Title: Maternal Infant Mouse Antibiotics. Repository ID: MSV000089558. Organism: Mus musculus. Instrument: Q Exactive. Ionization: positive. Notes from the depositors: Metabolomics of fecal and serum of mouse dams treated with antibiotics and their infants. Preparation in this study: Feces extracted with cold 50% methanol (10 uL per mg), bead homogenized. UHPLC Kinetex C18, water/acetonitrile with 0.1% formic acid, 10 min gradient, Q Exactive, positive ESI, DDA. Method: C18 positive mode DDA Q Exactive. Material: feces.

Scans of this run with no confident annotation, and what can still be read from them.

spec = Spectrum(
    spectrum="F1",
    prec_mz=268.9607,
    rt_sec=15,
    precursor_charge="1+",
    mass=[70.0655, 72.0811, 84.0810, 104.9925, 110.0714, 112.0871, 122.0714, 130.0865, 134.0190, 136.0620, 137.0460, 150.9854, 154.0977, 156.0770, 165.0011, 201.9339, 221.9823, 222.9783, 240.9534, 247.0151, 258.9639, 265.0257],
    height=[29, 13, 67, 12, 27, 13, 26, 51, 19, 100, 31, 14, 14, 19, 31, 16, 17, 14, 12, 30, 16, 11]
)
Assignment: Formula: undetermined. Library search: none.

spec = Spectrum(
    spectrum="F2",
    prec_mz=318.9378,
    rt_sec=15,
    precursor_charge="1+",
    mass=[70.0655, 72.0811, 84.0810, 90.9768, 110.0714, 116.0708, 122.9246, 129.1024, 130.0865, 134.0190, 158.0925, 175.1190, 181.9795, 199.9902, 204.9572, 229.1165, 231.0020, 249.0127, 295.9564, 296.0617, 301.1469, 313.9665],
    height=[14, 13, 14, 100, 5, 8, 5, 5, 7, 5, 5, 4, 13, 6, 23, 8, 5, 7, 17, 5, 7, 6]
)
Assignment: Likely inorganic or metal-containing ion. This scan alone may not settle the call.

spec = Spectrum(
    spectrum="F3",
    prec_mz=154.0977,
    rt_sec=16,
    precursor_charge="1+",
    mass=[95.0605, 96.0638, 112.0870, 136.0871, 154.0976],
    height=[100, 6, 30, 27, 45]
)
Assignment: [M+H]+ of C7H11N3O, probably N-Acetylhistamine, CC(=O)NCCc1c[nH]cn1.
Peaks:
  95.0605: C5H7N2+ (loss of C2H5NO)
  112.0870: C5H10N3+ (loss of C2H2O)
  136.0871: C7H10N3+ (loss of H2O)
  154.0976: C7H12N3O+ (precursor)
Possible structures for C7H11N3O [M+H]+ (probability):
  N-Acetylhistamine, CC(=O)NCCc1c[nH]cn1 0.88
  none of these 0.12

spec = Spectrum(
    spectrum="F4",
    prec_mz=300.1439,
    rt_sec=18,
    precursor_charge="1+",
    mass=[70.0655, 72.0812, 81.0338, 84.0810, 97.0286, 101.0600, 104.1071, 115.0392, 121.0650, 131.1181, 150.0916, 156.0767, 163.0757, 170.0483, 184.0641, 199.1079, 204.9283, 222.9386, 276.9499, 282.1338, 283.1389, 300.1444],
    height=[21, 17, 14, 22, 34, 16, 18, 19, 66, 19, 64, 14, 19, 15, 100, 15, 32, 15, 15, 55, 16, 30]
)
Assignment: C14H22NO6+; most likely C14H21NO6 as [M+H]+. No structure assigned. This scan alone may not settle the call.
Peaks:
  70.0655: C4H8N+
  72.0812: C4H10N+
  81.0338: C5H5O+
  84.0810: C5H10N+
  97.0286: C5H5O2+
  101.0600: C5H9O2+
  104.1071: C5H14NO+
  115.0392: C5H7O3+
  121.0650: C8H9O+
  150.0916: C9H12NO+
  163.0757: C10H11O2+
  282.1338: C14H20NO5+ (loss of H2O)
  300.1444: C14H22NO6+ (precursor)

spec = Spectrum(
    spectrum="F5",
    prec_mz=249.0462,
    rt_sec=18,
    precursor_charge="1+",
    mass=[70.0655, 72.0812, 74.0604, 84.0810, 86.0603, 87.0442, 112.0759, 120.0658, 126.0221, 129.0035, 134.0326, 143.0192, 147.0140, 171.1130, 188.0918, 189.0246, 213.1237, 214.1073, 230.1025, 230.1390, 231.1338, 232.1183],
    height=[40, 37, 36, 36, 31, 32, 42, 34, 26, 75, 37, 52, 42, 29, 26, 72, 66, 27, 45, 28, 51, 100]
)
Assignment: Losses from the precursor: C2H4O2 to 189.0246. Formula: undetermined. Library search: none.

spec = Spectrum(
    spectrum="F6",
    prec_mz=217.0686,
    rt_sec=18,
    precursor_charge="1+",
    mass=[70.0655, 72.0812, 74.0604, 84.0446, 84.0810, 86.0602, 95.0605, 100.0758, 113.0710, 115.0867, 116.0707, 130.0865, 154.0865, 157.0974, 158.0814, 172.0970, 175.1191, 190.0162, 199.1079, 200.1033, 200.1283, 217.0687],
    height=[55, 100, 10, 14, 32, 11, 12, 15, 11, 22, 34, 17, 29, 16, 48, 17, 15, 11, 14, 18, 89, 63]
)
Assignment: By mass alone: 113.0710 C5H9N2O+, 95.0605 C5H7N2+, 86.0602 C4H8NO+, 84.0446 C4H6NO+, 74.0604 C3H8NO+, 70.0655 C4H8N+. Formula: undetermined. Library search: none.

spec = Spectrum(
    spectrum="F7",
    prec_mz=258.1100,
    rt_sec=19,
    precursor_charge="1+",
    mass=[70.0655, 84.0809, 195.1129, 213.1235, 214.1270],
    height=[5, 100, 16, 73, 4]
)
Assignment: The ion is C8H21NO6P+. This scan alone may not settle the call.
Peaks:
  70.0655: C4H8N+
  84.0809: C5H10N+

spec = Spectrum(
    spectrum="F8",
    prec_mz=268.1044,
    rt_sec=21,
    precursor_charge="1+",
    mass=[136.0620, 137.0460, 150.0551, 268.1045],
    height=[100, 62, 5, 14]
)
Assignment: [M+H]+ of C10H13N5O4, probably Adenosine, Nc1ncnc2c1ncn2C1OC(CO)C(O)C1O.
Peaks:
  136.0620: C5H6N5+ protonated adenine
  137.0460: C5H5N4O+
  150.0551: C8H8NO2+
  268.1045: C10H14N5O4+ (precursor)
Possible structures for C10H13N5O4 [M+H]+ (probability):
  Adenosine, Nc1ncnc2c1ncn2C1OC(CO)C(O)C1O 0.78
  none of these 0.22

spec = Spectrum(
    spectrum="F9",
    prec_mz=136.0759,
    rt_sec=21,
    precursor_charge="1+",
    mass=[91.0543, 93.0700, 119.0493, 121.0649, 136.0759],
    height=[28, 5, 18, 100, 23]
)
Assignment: The ion is C8H10NO+. Possibly formed in the source.

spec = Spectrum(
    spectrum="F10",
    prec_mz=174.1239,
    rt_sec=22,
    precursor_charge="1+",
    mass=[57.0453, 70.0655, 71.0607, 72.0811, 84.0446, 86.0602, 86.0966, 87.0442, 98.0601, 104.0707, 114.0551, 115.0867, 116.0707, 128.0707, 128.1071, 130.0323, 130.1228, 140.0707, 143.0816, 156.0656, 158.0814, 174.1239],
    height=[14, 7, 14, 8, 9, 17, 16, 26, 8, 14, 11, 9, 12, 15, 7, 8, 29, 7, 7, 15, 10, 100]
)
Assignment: C7H16N3O2+; most likely C7H15N3O2 as [M+H]+. No structure assigned.
Peaks:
  57.0453: C2H5N2+
  70.0655: C4H8N+
  71.0607: C3H7N2+
  72.0811: C4H10N+
  84.0446: C4H6NO+ (loss of C3H10N2O)
  86.0602: C4H8NO+ (loss of C3H8N2O)
  86.0966: C5H12N+ (loss of C2H4N2O2)
  87.0442: C4H7O2+ (loss of C3H9N3)
  98.0601: C5H8NO+ (loss of C2H8N2O)
  104.0707: C4H10NO2+ (loss of C3H6N2)
  114.0551: C5H8NO2+ (loss of C2H8N2)
  115.0867: C5H11N2O+ (loss of C2H5NO)
  116.0707: C5H10NO2+ (loss of C2H6N2)
  128.0707: C6H10NO2+ (loss of CH6N2)
  143.0816: C6H11N2O2+ (loss of CH5N)
  174.1239: C7H16N3O2+ (precursor)

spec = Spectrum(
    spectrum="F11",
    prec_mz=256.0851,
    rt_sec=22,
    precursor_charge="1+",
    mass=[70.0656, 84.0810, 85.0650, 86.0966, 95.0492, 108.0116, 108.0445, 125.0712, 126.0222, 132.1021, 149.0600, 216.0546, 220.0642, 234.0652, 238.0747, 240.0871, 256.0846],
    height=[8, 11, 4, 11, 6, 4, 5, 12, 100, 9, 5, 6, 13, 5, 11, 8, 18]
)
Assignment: Tentatively CC(C)(CO)C(O)C(=O)NCCS(=O)(=O)O (C8H17NO6S, [M+H]+). Likely class: Fatty Acyls.
Peaks:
  70.0656: C4H8N+
  84.0810: C5H10N+
  85.0650: C5H9O+
  86.0966: C5H12N+
  95.0492: C6H7O+
  108.0116: C2H6NO2S+
  108.0445: C6H6NO+
  126.0222: C2H8NO3S+
  132.1021: C6H14NO2+
  216.0546: C5H14NO6S+ (loss of C3H4)
  220.0642: C8H14NO4S+ (loss of 2 H2O)
  238.0747: C8H16NO5S+ (loss of H2O)
  256.0846: C8H18NO6S+ (precursor)
Possible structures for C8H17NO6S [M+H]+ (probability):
  CC(C)(CO)C(O)C(=O)NCCS(=O)(=O)O 0.57
  none of these 0.43

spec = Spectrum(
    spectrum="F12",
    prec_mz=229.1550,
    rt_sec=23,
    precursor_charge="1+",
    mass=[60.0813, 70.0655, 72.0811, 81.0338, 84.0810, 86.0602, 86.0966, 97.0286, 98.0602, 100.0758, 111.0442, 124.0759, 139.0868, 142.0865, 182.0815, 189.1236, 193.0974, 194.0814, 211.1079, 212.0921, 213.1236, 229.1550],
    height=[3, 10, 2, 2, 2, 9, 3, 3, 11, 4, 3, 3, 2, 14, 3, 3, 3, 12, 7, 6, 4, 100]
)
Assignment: Ion formula probably C11H21N2O3+.
Peaks:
  60.0813: C3H10N+
  70.0655: C4H8N+
  72.0811: C4H10N+
  81.0338: C5H5O+
  84.0810: C5H10N+
  86.0602: C4H8NO+
  86.0966: C5H12N+
  97.0286: C5H5O2+
  98.0602: C5H8NO+
  100.0758: C5H10NO+
  111.0442: C6H7O2+
  124.0759: C7H10NO+
  139.0868: C7H11N2O+ (loss of C4H10O2)
  142.0865: C7H12NO2+ (loss of C4H9NO)
  189.1236: C8H17N2O3+ (loss of C3H4)
  213.1236: C10H17N2O3+ (loss of CH4)
  229.1550: C11H21N2O3+ (precursor)

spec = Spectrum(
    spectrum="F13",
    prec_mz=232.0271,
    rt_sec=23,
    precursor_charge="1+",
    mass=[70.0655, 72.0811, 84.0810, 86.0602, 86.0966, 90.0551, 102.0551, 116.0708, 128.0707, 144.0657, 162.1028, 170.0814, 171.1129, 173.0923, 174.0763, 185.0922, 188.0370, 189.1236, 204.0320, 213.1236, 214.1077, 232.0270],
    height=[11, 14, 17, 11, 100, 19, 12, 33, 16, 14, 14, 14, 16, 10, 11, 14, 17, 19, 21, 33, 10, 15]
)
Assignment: Losses from the precursor: CO to 204.0320, CO2 to 188.0370. By mass alone: 144.0657 C6H10NO3+, 128.0707 C6H10NO2+, 102.0551 C4H8NO2+, 90.0551 C3H8NO2+, 86.0602 C4H8NO+, 70.0655 C4H8N+. Formula: undetermined. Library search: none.

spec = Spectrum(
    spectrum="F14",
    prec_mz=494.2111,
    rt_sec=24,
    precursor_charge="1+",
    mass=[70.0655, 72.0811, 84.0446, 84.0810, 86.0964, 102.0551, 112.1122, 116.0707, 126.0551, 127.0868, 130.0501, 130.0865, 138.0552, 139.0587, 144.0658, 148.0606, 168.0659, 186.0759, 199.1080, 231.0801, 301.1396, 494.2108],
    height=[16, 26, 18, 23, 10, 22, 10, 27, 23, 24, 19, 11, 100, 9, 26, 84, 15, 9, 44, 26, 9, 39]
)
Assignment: Formula candidates: C27H32N3O4S+ 0.50. If right, neutral C27H31N3O4S, [M+H]+. Under C27H32N3O4S+: fragment formulas: 199.1080 C9H15N2O3+, 186.0759 C8H12NO4+, 168.0659 C8H10NO3+, 148.0606 C5H10NO4+, 144.0658 C6H10NO3+, 138.0552 C7H8NO2+, 130.0865 C6H12NO2+, 130.0501 C5H8NO3+, 127.0868 C6H11N2O+, 126.0551 C6H8NO2+, 116.0707 C5H10NO2+, 112.1122 C7H14N+, 102.0551 C4H8NO2+, 86.0964 C5H12N+, 84.0810 C5H10N+, 84.0446 C4H6NO+, 72.0811 C4H10N+, 70.0655 C4H8N+. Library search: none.

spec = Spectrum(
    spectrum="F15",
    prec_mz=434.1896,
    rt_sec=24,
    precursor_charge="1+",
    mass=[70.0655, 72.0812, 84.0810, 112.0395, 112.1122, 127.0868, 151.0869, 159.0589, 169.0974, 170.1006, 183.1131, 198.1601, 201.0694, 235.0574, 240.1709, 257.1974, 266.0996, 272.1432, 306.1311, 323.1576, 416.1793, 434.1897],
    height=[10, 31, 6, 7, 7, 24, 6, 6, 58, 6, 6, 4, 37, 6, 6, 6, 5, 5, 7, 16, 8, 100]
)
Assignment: C17H32N5O4S2+; most likely C17H31N5O4S2 as [M+H]+. No structure assigned. Likely class: Carboxylic acids and derivatives.
Peaks:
  70.0655: C4H8N+
  72.0812: C4H10N+
  84.0810: C5H10N+
  112.0395: C5H6NO2+
  112.1122: C7H14N+
  127.0868: C6H11N2O+
  151.0869: C8H11N2O+
  159.0589: C6H11N2OS+
  169.0974: C8H13N2O2+
  183.1131: C9H15N2O2+
  198.1601: C10H20N3O+
  240.1709: C12H22N3O2+
  257.1974: C12H25N4O2+
  266.0996: C9H20N3O2S2+
  272.1432: C12H22N3O2S+
  306.1311: C12H24N3O2S2+
  323.1576: C12H27N4O2S2+
  416.1793: C17H30N5O3S2+ (loss of H2O)
  434.1897: C17H32N5O4S2+ (precursor)

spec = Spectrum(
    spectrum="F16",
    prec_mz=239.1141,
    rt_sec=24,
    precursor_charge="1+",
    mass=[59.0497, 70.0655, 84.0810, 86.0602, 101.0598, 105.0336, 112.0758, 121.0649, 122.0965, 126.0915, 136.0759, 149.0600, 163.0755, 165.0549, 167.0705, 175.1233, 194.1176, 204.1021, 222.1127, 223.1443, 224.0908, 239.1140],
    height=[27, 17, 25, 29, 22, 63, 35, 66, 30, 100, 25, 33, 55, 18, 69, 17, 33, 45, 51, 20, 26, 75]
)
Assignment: Ion formula probably C10H15N4O3+. The call may need more than this one scan.
Peaks:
  59.0497: C3H7O+
  70.0655: C4H8N+
  84.0810: C5H10N+
  86.0602: C4H8NO+
  101.0598: C5H9O2+
  105.0336: C7H5O+
  112.0758: C6H10NO+
  121.0649: C8H9O+
  122.0965: C8H12N+
  126.0915: C7H12NO+
  136.0759: C8H10NO+
  224.0908: C9H12N4O3+•
  239.1140: C10H15N4O3+ (precursor)

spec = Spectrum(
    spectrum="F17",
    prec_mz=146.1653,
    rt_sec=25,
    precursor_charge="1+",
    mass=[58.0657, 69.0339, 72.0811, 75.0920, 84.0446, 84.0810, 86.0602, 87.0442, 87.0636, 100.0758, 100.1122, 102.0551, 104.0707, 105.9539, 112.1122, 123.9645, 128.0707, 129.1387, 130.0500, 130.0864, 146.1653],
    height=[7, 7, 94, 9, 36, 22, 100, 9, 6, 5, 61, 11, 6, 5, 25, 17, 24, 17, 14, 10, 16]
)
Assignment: [M+H]+ of C7H19N3, probably spermidine, NCCCCNCCCN. Much of the strong signal is not assigned to this ion.

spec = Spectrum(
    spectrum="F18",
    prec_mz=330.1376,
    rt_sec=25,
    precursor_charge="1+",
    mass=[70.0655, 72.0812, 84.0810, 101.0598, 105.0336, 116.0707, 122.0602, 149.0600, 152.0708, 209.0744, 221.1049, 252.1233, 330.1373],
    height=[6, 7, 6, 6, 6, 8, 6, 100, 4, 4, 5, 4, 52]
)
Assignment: By mass alone: 122.0602 C7H8NO+, 116.0707 C5H10NO2+, 101.0598 C5H9O2+, 84.0810 C5H10N+, 72.0812 C4H10N+, 70.0655 C4H8N+. Formula candidates: C15H24NO5S+ 0.24. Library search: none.

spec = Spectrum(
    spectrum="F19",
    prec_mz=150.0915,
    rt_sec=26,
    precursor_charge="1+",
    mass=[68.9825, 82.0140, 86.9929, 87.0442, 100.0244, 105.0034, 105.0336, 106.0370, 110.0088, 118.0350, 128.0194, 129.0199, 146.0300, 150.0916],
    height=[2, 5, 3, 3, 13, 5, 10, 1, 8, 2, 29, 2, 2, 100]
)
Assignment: Ion formula probably C9H12NO+. This scan alone may not settle the call.

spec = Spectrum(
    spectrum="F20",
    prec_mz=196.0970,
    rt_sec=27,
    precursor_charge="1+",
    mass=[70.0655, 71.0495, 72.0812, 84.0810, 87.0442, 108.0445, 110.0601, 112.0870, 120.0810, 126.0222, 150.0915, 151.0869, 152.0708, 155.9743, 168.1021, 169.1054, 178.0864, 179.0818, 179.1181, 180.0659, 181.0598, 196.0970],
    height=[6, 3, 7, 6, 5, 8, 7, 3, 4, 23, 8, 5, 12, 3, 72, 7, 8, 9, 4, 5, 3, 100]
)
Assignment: C10H14NO3+; most likely C10H13NO3 as [M+H]+. No structure assigned.
Peaks:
  70.0655: C4H8N+
  71.0495: C4H7O+
  72.0812: C4H10N+
  84.0810: C5H10N+
  87.0442: C4H7O2+
  108.0445: C6H6NO+ (loss of C4H8O2)
  110.0601: C6H8NO+ (loss of C4H6O2)
  120.0810: C8H10N+ (loss of C2H4O3)
  150.0915: C9H12NO+ (loss of CH2O2)
  152.0708: C8H10NO2+ (loss of C2H4O)
  168.1021: C9H14NO2+ (loss of CO)
  178.0864: C10H12NO2+ (loss of H2O)
  180.0659: C9H10NO3+ (loss of CH4)
  196.0970: C10H14NO3+ (precursor)

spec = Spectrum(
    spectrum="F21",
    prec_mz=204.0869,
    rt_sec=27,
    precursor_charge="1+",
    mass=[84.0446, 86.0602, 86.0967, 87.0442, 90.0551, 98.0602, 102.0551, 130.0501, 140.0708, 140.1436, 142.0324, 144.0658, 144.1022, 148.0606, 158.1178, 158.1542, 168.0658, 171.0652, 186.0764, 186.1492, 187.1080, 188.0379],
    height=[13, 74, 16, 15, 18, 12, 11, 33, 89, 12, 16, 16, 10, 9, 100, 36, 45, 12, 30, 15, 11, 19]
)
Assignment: C8H14NO5+; most likely C8H13NO5 as [M+H]+. No structure assigned. Likely class: Carboxylic acids and derivatives.
Peaks:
  84.0446: C4H6NO+
  86.0602: C4H8NO+
  86.0967: C5H12N+
  87.0442: C4H7O2+
  90.0551: C3H8NO2+
  98.0602: C5H8NO+
  102.0551: C4H8NO2+
  130.0501: C5H8NO3+ (loss of C3H6O2)
  140.0708: C7H10NO2+ (loss of CH2O2 + H2O)
  144.0658: C6H10NO3+ (loss of C2H4O2)
  148.0606: C5H10NO4+ (loss of C3H4O)
  168.0658: C8H10NO3+ (loss of 2 H2O)
  186.0764: C8H12NO4+ (loss of H2O)

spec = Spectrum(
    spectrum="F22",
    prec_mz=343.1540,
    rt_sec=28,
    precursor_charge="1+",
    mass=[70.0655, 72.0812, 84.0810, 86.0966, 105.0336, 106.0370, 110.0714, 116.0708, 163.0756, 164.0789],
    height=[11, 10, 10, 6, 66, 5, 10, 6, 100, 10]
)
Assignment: By mass alone: 116.0708 C5H10NO2+, 110.0714 C5H8N3+, 86.0966 C5H12N+, 84.0810 C5H10N+, 72.0812 C4H10N+, 70.0655 C4H8N+. Formula: undetermined. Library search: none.
